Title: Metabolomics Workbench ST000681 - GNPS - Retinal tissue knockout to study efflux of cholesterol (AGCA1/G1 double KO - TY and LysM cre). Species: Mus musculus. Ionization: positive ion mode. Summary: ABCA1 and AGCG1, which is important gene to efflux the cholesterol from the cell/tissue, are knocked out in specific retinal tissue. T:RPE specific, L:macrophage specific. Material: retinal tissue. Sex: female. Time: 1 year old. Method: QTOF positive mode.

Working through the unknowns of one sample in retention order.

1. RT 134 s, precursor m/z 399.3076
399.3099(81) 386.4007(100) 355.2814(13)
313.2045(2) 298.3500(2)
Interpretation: Best ion formula, uncertain: C21H44NaO5+. This scan alone may not settle the call. Some main peaks are unassigned, so the spectrum may be mixed.

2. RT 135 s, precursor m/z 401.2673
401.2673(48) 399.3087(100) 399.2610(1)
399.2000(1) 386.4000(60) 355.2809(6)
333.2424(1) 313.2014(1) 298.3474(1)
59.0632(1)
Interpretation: Best ion formula, uncertain: C23H38NaO4+. This ion alone may not settle the call. Some main peaks are unassigned, so the spectrum may be mixed.

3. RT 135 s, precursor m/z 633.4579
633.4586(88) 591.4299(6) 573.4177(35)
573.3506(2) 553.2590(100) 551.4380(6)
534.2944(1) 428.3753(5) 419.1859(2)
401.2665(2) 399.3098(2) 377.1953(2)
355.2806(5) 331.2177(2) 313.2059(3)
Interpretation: Best ion formula, uncertain: C32H66NaO10+. This ion alone may not settle the call. Some main peaks are unassigned, so the spectrum may be mixed.

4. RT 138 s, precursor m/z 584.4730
584.4743(100)[C30H66NO9+ (precursor)] 582.6166(1) 567.4459(5)[C30H63O9+]
546.3558(10) 487.2806(5) 371.2293(36)[C16H35O9+]
327.2019(2)[C14H31O8+] 283.1753(1) 265.1656(1)
221.1377(2)[C10H21O5+] 177.1126(6)[C8H17O4+] 133.0865(8)[C6H13O3+]
89.0612(3)
Interpretation: [M+NH4]+ of C30H62O9; a weak lead is CCCCCCCCCCCCCCOCCOCCOCCOCCOCCOCCOCCOCCO or something close to it. Class: Organooxygen compounds.
Candidates for C30H62O9 [M+NH4]+, with the chance of each: CCCCCCCCCCCCCCOCCOCCOCCOCCOCCOCCOCCOCCO, p=39% | CCCCCCCCCCCCC(C)OCCOCCOCCOCCOCCOCCOCCOCCO (in silico), p=5% | other, p=56%

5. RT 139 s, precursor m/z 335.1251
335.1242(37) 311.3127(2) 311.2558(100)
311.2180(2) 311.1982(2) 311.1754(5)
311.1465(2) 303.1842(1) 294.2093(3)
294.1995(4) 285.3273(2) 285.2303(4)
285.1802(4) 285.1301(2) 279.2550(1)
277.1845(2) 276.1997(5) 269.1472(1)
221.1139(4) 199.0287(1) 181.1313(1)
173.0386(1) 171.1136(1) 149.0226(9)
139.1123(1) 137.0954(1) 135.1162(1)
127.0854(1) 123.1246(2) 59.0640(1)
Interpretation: The ion is C19H20NaO4+. This ion alone may not settle the call. Some main peaks are unassigned, so the spectrum may be mixed.

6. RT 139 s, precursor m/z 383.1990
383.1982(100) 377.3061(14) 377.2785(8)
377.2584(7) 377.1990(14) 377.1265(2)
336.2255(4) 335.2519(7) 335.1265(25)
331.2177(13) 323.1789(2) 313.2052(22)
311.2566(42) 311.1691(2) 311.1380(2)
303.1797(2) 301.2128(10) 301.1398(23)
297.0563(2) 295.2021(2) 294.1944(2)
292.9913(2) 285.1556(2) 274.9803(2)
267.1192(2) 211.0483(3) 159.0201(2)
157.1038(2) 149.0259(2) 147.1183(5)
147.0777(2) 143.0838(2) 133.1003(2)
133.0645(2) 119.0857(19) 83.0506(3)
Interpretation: Small ions: 147.1183 C11H15+, 119.0857 C9H11+.

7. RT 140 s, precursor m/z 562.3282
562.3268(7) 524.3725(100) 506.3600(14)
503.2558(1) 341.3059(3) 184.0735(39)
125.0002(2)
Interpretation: Best ion formula, uncertain: C26H54KNO7P+. This ion alone may not settle the call. Some main peaks are unassigned, so the spectrum may be mixed.

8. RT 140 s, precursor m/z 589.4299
589.4270(100)[C30H62NaO9+ (precursor)] 587.4361(1) 575.4105(2)
575.3445(2) 575.3068(3) 575.1561(1)
573.4416(1) 573.4079(4) 573.3526(2)
573.2369(1) 562.4467(1) 562.3940(3)
562.3390(12) 531.2817(1) 531.2615(1)
524.3712(57) 506.3620(7) 503.2490(1)
447.2902(1) 426.3281(1) 311.2560(12)[C17H36NaO3+]
280.1640(5) 279.1581(5) 206.0898(1)
205.0858(3)[C12H13O3+] 184.0706(2) 150.0255(1)
149.0228(3)[C8H5O3+] 119.0852(1) 59.0631(32)
Interpretation: C30H62NaO9+; most likely C30H62O9 as [M+Na]+. No structure assigned. Class: Organooxygen compounds. This ion alone may not settle the call.

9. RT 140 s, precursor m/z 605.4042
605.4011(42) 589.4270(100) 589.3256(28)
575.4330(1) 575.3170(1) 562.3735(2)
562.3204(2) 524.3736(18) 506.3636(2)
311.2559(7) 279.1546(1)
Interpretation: Best ion formula, uncertain: C30H62KO9+. This ion alone may not settle the call. Some main peaks are unassigned, so the spectrum may be mixed.

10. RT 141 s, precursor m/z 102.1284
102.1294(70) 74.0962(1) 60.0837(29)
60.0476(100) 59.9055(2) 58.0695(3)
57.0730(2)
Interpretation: Best ion formula, uncertain: C6H16N+. Some main peaks are unassigned, so the spectrum may be mixed.

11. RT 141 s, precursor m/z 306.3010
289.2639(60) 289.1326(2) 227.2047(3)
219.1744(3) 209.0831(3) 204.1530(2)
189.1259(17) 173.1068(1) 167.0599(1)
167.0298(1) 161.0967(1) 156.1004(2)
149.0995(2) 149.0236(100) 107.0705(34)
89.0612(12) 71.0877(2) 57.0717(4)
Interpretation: C17H40NO3+; most likely C17H36O3 as [M+NH4]+. No structure assigned.

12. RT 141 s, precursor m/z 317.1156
317.1117(32) 306.3138(4) 306.2881(11)
306.2711(7) 306.2368(3) 306.1861(10)
292.9756(2) 289.3014(2) 289.2810(27)
289.2600(66) 289.2354(1) 289.1649(1)
289.1362(1) 274.9706(2) 223.1021(4)
203.1391(3) 189.1279(20)[C13H17O+] 188.1213(6)
171.1371(3) 161.1334(4)[C12H17+] 149.0245(100)[C8H5O3+]
Interpretation: [M+K]+ of C16H22O4; probably Dibutyl phthalate, CCCCOC(=O)c1ccccc1C(=O)OCCCC or a near isomer. Class: Benzene and substituted derivatives. This scan alone may not settle the call.
Candidates for C16H22O4 [M+K]+, with the chance of each: Dibutyl phthalate, CCCCOC(=O)c1ccccc1C(=O)OCCCC, p=79% | Diisobutyl phthalate, CC(C)COC(=O)c1ccccc1C(=O)OCC(C)C, p=5% | other, p=16%

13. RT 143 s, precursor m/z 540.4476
540.4462(100)[C28H62NO8+ (precursor)] 538.7277(1) 523.4205(11)[C28H59O8+]
473.2643(3) 342.3712(2) 327.2018(52)[C14H31O8+]
309.1920(1) 283.1758(2)[C12H27O7+] 239.1496(2)
221.1377(2) 177.1123(7) 133.0863(13)
89.0610(5)
Interpretation: C28H62NO8+; most likely C28H58O8 as [M+NH4]+. No structure assigned.
Candidates for C28H58O8 [M+NH4]+, with the chance of each: CCCCCCCCCCCCCCOCCOCCOCCOCCOCCOCCOCCO, p=26% | CCCCCCCCCCCCC(C)OCCOCCOCCOCCOCCOCCOCCO (in silico), p=6% | other, p=68%

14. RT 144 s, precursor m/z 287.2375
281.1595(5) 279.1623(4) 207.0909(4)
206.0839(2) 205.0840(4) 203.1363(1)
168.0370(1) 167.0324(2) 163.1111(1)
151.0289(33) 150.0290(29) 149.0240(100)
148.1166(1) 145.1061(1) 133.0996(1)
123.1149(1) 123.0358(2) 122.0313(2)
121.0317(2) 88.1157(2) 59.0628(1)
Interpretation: The ion is C20H31O+. This scan alone may not settle the call. Some main peaks are unassigned, so the spectrum may be mixed.

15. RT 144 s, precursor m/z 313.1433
313.1468(11)[C19H21O4+ (precursor)] 287.2407(26) 287.1963(2)
287.1515(6) 287.1028(1) 281.2534(3)
281.1919(2) 281.1689(5) 279.1707(1)
279.0953(1) 245.1547(3) 245.1385(1)
235.1598(2) 231.1770(1) 220.1269(3)
219.0519(2) 217.1888(1) 207.0919(5)
206.0862(1) 205.1576(2) 205.1001(2)
205.0868(10)[C12H13O3+] 203.1452(3) 191.0695(2)
170.1169(2) 167.0337(1) 163.1171(2)
151.0296(20) 150.0249(15) 149.0980(1)
149.0229(100)[C8H5O3+] 121.0289(1) 91.0558(27)
59.0628(3)
Interpretation: [M+H]+ of C19H20O4; probably Benzyl butyl phthalate, CCCCOC(=O)c1ccccc1C(=O)OCc1ccccc1 or a near isomer. Class: Benzene and substituted derivatives.
Candidates for C19H20O4 [M+H]+, with the chance of each: Benzyl butyl phthalate, CCCCOC(=O)c1ccccc1C(=O)OCc1ccccc1, p=18% | 1-O-butyl 2-O-(3-methylphenyl) benzene-1,2-dicarboxylate, CCCCOC(=O)c1ccccc1C(=O)Oc1cccc(C)c1, p=6% | 1-O-butyl 2-O-(2-methylphenyl) benzene-1,2-dicarboxylate, CCCCOC(=O)c1ccccc1C(=O)Oc1ccccc1C, p=3% | other, p=73%

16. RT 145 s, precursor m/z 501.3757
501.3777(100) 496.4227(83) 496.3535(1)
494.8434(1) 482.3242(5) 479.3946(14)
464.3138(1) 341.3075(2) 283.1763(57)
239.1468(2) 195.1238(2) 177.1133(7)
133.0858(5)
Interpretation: Best ion formula, uncertain: C26H54NaO7+.
